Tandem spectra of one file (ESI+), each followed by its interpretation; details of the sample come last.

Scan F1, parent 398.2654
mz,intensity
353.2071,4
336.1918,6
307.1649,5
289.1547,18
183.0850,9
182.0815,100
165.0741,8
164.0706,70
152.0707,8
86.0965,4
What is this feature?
Ranked ion formulas (unconfirmed): C20H36N3O5+, score 0.19. Small ions: 152.0707 C8H10NO2+. tR 3.3 min.

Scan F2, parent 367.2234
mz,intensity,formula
367.2258,9,C19H31N2O5+ (precursor)
321.1809,7,C17H25N2O4+ loss of C2H6O
303.1704,6,C17H23N2O3+ loss of C2H8O2
185.1369,11,
184.1336,100,C10H18NO2+ loss of C9H13NO3
184.0973,9,C9H14NO3+ loss of C10H17NO2
168.1021,11,C9H14NO2+ loss of C10H17NO3
150.0915,6,C9H12NO+
138.0917,20,C8H12NO+
126.0916,11,C7H12NO+
Which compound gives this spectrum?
Ion C19H31N2O5+, likely [M+H]+ of C19H30N2O5; structure open. A better scan would help confirm this. tR 3.3 min.

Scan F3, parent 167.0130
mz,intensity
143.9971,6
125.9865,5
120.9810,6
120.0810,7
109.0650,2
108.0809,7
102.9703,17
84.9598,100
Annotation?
Likely inorganic or metal-containing ion. tR 3.3 min.

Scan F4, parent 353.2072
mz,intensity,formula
289.1546,7,C16H21N2O3+ loss of C2H8O2
183.0849,8,
182.0815,80,C9H12NO3+ loss of C9H17NO2
165.0740,10,
164.0706,100,C9H10NO2+ loss of C9H19NO3
152.0707,3,
150.0551,2,
136.0760,9,C8H10NO+
126.0916,4,
Which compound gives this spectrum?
Best ion formula, uncertain: C18H29N2O5+. tR 3.3 min.

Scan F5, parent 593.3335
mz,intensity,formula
593.3336,32,C33H45N4O6+ (precursor)
470.2653,13,C26H36N3O5+ loss of C7H9NO
468.2495,40,C26H34N3O5+ loss of C7H11NO
346.1844,18,
345.1809,100,C19H25N2O4+
344.1727,13,C19H24N2O4+•
180.1021,17,C10H14NO2+
166.0864,31,C9H12NO2+
126.0916,14,C7H12NO+
83.0857,14,C6H11+
Annotation?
[M+H]+ of C33H44N4O6; best candidate, uncertain: Urobilinogen, CCC1=C(C)C(Cc2[nH]c(Cc3[nH]c(CC4NC(=O)C(C)=C4CC)c(C)c3CCC(=O)O)c(CCC(=O)O)c2C)NC1=O. Likely class: Tetrapyrroles and derivatives. tR 3.3 min.
Chance of each structure for C33H44N4O6 [M+H]+: Urobilinogen, CCC1=C(C)C(Cc2[nH]c(Cc3[nH]c(CC4NC(=O)C(C)=C4CC)c(C)c3CCC(=O)O)c(CCC(=O)O)c2C)NC1=O: 0.53 | not listed: 0.47

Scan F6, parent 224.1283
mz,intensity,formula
224.1282,100,C12H18NO3+ (precursor)
200.9729,5,
197.1010,4,
196.0974,50,C10H14NO3+ loss of C2H4
168.1019,4,C9H14NO2+ loss of C3H4O
155.9747,5,
141.9589,4,
136.0762,5,C8H10NO+ loss of C4H8O2
113.9639,5,
108.0809,33,C7H10N+ loss of C5H8O3
Identity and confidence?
Best ion formula, uncertain: C12H18NO3+. tR 3.3 min.

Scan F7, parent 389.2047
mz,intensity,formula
389.2052,28,C19H30N2NaO5+ (precursor)
247.1139,11,
246.1102,69,C12H17NNaO3+ loss of C7H13NO2
208.1312,8,C10H19NNaO2+ loss of C9H11NO3
205.0713,25,C9H12NNaO3+•
178.0842,25,C8H13NNaO2+
167.0342,7,C8H7O4+
149.0236,100,C8H5O3+
71.0858,18,C5H11+
57.0704,10,C4H9+
Annotation?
Best ion formula, uncertain: C19H30N2NaO5+. tR 3.3 min.

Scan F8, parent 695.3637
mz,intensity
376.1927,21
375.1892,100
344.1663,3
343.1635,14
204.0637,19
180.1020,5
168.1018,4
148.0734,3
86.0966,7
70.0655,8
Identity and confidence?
Small ions: 86.0966 C5H12N+, 70.0655 C4H8N+. tR 3.3 min.

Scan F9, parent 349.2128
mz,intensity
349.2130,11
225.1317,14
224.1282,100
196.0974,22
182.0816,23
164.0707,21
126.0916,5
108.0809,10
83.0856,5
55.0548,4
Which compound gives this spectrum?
Ranked ion formulas (unconfirmed): C19H29N2O4+, score 0.21. Small ions: 126.0916 C7H12NO+, 108.0809 C7H10N+. tR 3.3 min.

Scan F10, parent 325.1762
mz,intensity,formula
325.1762,11,C16H25N2O5+ (precursor)
291.1952,6,
210.1125,5,C11H16NO3+ loss of C5H9NO2
183.1214,10,
182.1180,100,C10H16NO2+ loss of C6H9NO3
126.0918,4,C7H12NO+ loss of C9H13NO4
116.0708,14,C5H10NO2+
114.0552,62,C5H8NO2+
105.0701,6,C8H9+
69.0702,7,C5H9+
What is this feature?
Best ion formula, uncertain: C16H25N2O5+. The call may need more than this one scan. tR 3.3 min.

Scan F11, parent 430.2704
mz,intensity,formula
430.2704,100,C24H36N3O4+ (precursor)
371.2333,15,C22H31N2O3+ loss of C2H5NO
306.1337,26,
154.0976,46,C7H12N3O+
137.0602,71,C8H9O2+
128.0707,27,C6H10NO2+
112.0872,19,C5H10N3+
95.0604,44,C5H7N2+
86.0966,35,C5H12N+
83.0858,15,C6H11+
Which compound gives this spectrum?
Best ion formula, uncertain: C24H36N3O4+. tR 3.4 min.

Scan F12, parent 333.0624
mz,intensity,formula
333.0629,100,C12H14N4NaO4S+ (precursor)
315.1218,4,
297.1114,4,
210.1129,19,
168.1022,3,C9H14NO2+ loss of C3N3NaO2S
140.0710,7,C7H10NO2+ loss of C5H4N3NaO2S
133.0651,6,C9H9O+ loss of C3H5N4NaO3S
130.0655,4,C9H8N+
123.0444,4,C7H7O2+
120.0809,4,C8H10N+
Annotation?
Best ion formula, uncertain: C12H14N4NaO4S+. A better scan would help confirm this. tR 3.4 min.

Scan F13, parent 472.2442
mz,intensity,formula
472.2451,2,C25H34N3O6+ (precursor)
348.1638,7,
347.1602,34,C18H23N2O5+ loss of C7H11NO
304.1740,6,
303.1704,33,C17H23N2O3+ loss of C8H11NO3
181.1055,11,
180.1021,100,C10H14NO2+
168.1021,2,
168.0657,5,C8H10NO3+
124.0759,5,C7H10NO+
What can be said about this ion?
Ion C25H34N3O6+, likely [M+H]+ of C25H33N3O6; structure open. A better scan would help confirm this. tR 3.4 min.

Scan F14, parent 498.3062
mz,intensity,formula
446.2621,26,
445.2590,100,C26H37O6+ loss of 2 H2O + NH3
427.2475,29,C26H35O5+ loss of H9NO3
409.2376,28,C26H33O4+ loss of H11NO4
367.1895,21,
325.1801,34,
307.1697,34,
227.1431,41,C16H19O+
99.0441,24,C5H7O2+
86.0966,25,
Identity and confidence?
Best ion formula, uncertain: C26H44NO8+. tR 3.4 min.

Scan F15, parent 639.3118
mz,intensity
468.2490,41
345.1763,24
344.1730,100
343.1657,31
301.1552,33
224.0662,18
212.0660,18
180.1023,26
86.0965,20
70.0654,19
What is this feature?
Small ions: 86.0965 C5H12N+, 70.0654 C4H8N+. Possible markers: 86.0965 (leucine or isoleucine immonium), 70.0654 (proline immonium). tR 3.4 min.

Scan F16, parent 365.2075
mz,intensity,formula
301.1549,9,C17H21N2O3+ loss of C2H8O2
291.1704,19,C16H23N2O3+ loss of C3H6O2
273.1599,25,C16H21N2O2+ loss of C3H8O3
231.1493,15,C14H19N2O+ loss of C5H10O4
194.0817,9,C10H12NO3+ loss of C9H17NO2
167.0897,10,
166.0864,100,C9H12NO2+ loss of C10H17NO3
148.0760,42,C9H10NO+
138.0917,13,C8H12NO+
136.0761,10,C8H10NO+
Identity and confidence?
Best ion formula, uncertain: C19H29N2O5+. tR 3.4 min.

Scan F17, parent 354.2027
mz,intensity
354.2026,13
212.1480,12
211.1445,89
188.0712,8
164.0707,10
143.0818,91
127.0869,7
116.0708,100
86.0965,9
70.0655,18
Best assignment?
Ranked ion formulas (unconfirmed): C17H28N3O5+, score 0.57. The first would be C17H27N3O5 as [M+H]+. Under C17H28N3O5+: main product ions: 211.1445 C11H19N2O2+, 188.0712 C11H10NO2+, 164.0707 C9H10NO2+, 143.0818 C6H11N2O2+, 127.0869 C6H11N2O+, 116.0708 C5H10NO2+, 86.0965 C5H12N+, 70.0655 C4H8N+. tR 3.4 min.

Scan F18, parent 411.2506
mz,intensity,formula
286.1651,45,C14H24NO5+ loss of C7H11NO
268.1545,100,C14H22NO4+ loss of C7H13NO2
240.1231,28,C12H18NO4+ loss of C9H17NO2
222.1125,32,C12H16NO3+ loss of C9H19NO3
184.1337,76,C10H18NO2+
182.0816,20,C9H12NO3+
166.0865,32,C9H12NO2+
164.0707,31,C9H10NO2+
148.0759,18,C9H10NO+
138.0918,18,C8H12NO+
What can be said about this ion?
Best ion formula, uncertain: C21H35N2O6+. tR 3.4 min.

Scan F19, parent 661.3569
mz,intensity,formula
536.2745,22,
411.1890,18,
359.1947,13,C18H28N2NaO4+
303.1701,15,C17H23N2O3+
246.1102,100,C12H17NNaO3+
202.0844,17,C10H13NNaO2+
180.1023,18,C10H14NO2+
148.0736,18,C7H11NNaO+
86.0966,19,C5H12N+
70.0654,14,C4H8N+
What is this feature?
Ion C35H50N4NaO7+, likely [M+Na]+ of C35H50N4O7; structure open. A better scan would help confirm this. tR 3.5 min.

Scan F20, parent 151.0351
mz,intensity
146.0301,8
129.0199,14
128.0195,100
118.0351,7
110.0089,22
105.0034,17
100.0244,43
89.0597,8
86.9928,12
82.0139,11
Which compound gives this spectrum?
Probably not a sample metabolite as such: magnesium adduct ion, MgC5H7N2O2+. tR 3.5 min.

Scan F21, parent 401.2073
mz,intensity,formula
401.2080,15,C22H29N2O5+ (precursor)
278.1017,15,C14H16NO5+ loss of C8H13N
277.1262,13,
276.1232,100,C15H18NO4+ loss of C7H11NO
258.1123,13,C15H16NO3+ loss of C7H13NO2
216.1022,12,C13H14NO2+ loss of C9H15NO3
139.0506,11,C6H7N2O2+
126.0916,10,C7H12NO+
123.0444,12,C7H7O2+
86.0966,11,C5H12N+
What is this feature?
Ion C22H29N2O5+, likely [M+H]+ of C22H28N2O5; structure open. tR 3.5 min.

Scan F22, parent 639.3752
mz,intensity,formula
593.3338,25,C33H45N4O6+ loss of C2H6O
469.2529,19,
468.2494,59,C26H34N3O5+ loss of C9H17NO2
345.1765,20,
344.1731,100,C19H24N2O4+•
343.1653,33,C19H23N2O4+
329.1497,13,C18H21N2O4+
301.1547,41,C17H21N2O3+
126.0917,12,C7H12NO+
83.0857,15,C6H11+
What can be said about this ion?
Best ion formula, uncertain: C35H51N4O7+. Likely class: Tetrapyrroles and derivatives. tR 3.5 min.

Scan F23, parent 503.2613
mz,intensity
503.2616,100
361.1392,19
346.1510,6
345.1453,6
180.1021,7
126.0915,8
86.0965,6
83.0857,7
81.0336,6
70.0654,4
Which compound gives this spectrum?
Small ions: 126.0915 C7H12NO+, 86.0965 C5H12N+, 83.0857 C6H11+, 81.0336 C5H5O+, 70.0654 C4H8N+. Possible markers: 86.0965 (leucine or isoleucine immonium), 70.0654 (proline immonium). tR 3.5 min.

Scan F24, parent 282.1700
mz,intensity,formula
265.1071,54,
247.0965,100,
237.1124,55,C13H17O4+ loss of C2H7N
229.0860,22,
219.1017,63,C13H15O3+ loss of C2H9NO
201.0917,26,C13H13O2+ loss of C2H11NO2
191.1069,44,C12H15O2+ loss of C3H9NO2
165.0551,31,C9H9O3+ loss of C6H15NO
151.1118,20,C10H15O+ loss of C5H9NO3
133.0652,18,C9H9O+ loss of C6H15NO3
Identity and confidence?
Ion C15H24NO4+, likely [M+NH4]+ of C15H20O4; structure open. tR 3.5 min.

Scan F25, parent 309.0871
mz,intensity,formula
309.0871,100,C17H13N2O4+ (precursor)
282.0957,8,
281.0921,39,C16H13N2O3+ loss of CO
264.0851,20,
263.0816,89,C16H11N2O2+ loss of CH2O2
245.1031,3,
206.0839,5,
156.0768,14,
156.0115,11,
108.0445,7,C6H6NO+
What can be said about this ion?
[M+H]+ of C17H12N2O4, probably Flazin, O=C(O)c1cc2c([nH]c3ccccc32)c(-c2ccc(CO)o2)n1. Likely class: Harmala alkaloids. tR 3.5 min.
Chance of each structure for C17H12N2O4 [M+H]+: Flazin, O=C(O)c1cc2c([nH]c3ccccc32)c(-c2ccc(CO)o2)n1: 0.78 | not listed: 0.22

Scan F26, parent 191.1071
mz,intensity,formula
191.1071,32,C12H15O2+ (precursor)
163.0754,43,C10H11O2+ loss of C2H4
146.1050,9,
145.1014,100,C11H13+ loss of CH2O2
131.0689,9,
130.0655,43,
128.0196,54,
117.0700,38,C9H9+ loss of C3H6O2
110.0089,12,
107.0494,14,C7H7O+ loss of C5H8O
What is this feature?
Ion formula C12H15O2+; adduct and structure open. A better scan would help confirm this. tR 3.5 min.
Chance of each structure for C12H14O2 [M+H]+: 2-(4-prop-2-enylphenyl)propanoic acid, C=CCc1ccc(C(C)C(=O)O)cc1: 0.10 | not listed: 0.90

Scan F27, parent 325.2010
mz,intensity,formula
289.1800,13,C18H25O3+ loss of 2 H2O
271.1693,18,C18H23O2+ loss of 3 H2O
253.1588,16,C18H21O+ loss of H8O4
185.0964,9,
159.0804,9,C11H11O+ loss of C7H18O4
157.0650,10,C11H9O+ loss of C7H20O4
147.0808,61,C10H11O+ loss of C8H18O4
134.0685,12,
133.0652,100,C9H9O+ loss of C9H20O4
107.0493,19,C7H7O+
Which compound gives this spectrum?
Best ion formula, uncertain: C18H29O5+. tR 3.6 min.

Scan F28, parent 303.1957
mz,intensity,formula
303.1952,16,C19H27O3+ (precursor)
285.1850,25,C19H25O2+ loss of H2O
257.1899,45,C18H25O+ loss of CH2O2
239.1795,26,C18H23+ loss of CH2O2 + H2O
227.1429,12,C16H19O+ loss of C3H8O2
199.1486,18,C15H19+ loss of C4H8O3
180.1021,100,
159.1171,17,C12H15+ loss of C7H12O3
117.0701,16,C9H9+ loss of C10H18O3
81.0700,15,C6H9+
Best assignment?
Ion formula C19H27O3+; adduct and structure open. tR 3.6 min.

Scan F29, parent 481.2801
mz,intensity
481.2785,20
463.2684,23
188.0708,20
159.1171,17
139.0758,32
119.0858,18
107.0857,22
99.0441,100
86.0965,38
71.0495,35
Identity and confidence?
Small ions: 159.1171 C12H15+, 139.0758 C8H11O2+, 119.0858 C9H11+, 107.0857 C8H11+, 99.0441 C5H7O2+, 86.0965 C5H12N+, 71.0495 C4H7O+. Possible markers: 86.0965 (leucine or isoleucine immonium). tR 3.6 min.

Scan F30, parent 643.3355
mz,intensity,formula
304.1739,18,
303.1705,100,C17H23N2O3+
206.0818,16,C11H12NO3+
180.1020,42,C10H14NO2+
166.0864,25,C9H12NO2+
162.0913,16,C10H12NO+
126.0916,41,C7H12NO+
86.0966,14,C5H12N+
83.0857,20,C6H11+
55.0547,15,C4H7+
What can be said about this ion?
Best ion formula, uncertain: C33H47N4O9+. Another ion of the same compound would help confirm this. tR 3.6 min.

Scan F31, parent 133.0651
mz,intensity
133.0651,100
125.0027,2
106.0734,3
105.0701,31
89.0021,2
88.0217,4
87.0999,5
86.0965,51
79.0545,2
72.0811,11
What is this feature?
Mass differences fit CO to 105.0701. Small ions: 105.0701 C8H9+, 86.0965 C5H12N+, 72.0811 C4H10N+. Possible markers: 86.0965 (leucine or isoleucine immonium). tR 3.6 min.

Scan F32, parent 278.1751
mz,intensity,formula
278.1750,70,C16H24NO3+ (precursor)
193.0865,5,C11H13O3+ (piece *C(=O)CCCCc1ccc(O)c(O)c1)
168.1384,6,C10H18NO+ (piece *CCCCC(=O)N1CCCCC1)
158.0531,3,
157.0497,10,
149.0600,5,C9H9O2+ loss of C7H15NO
149.0235,7,C8H5O3+ loss of C8H19N
112.0758,5,C6H10NO+ (piece *C(=O)N1CCCCC1)
87.0998,5,
86.0965,100,C5H12N+ (piece *N1CCCCC1)
Identity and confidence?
[M+H]+ of C16H23NO3, probably O=C(CCCCc1ccc(O)c(O)c1)N1CCCCC1. Likely class: Piperidines. tR 3.6 min.
Chance of each structure for C16H23NO3 [M+H]+: O=C(CCCCc1ccc(O)c(O)c1)N1CCCCC1: 0.77 | not listed: 0.23

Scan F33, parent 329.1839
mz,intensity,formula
329.1837,100,C17H26N2NaO3+ (precursor)
259.1691,4,C17H23O2+ loss of H3N2NaO
148.0733,9,C7H11NNaO+ loss of C10H15NO2
147.0806,4,C10H11O+ loss of C7H15N2NaO2
145.1015,4,C11H13+ loss of C6H13N2NaO3
121.1014,4,C9H13+
96.0444,6,C5H6NO+
95.0855,5,C7H11+
93.0700,4,C7H9+
81.0700,4,C6H9+
Best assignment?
Best ion formula, uncertain: C17H26N2NaO3+. A better scan would help confirm this. tR 3.7 min.

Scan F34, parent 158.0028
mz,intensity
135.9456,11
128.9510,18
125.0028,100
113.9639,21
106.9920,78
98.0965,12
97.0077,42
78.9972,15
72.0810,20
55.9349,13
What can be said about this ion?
Unassigned. tR 3.7 min.

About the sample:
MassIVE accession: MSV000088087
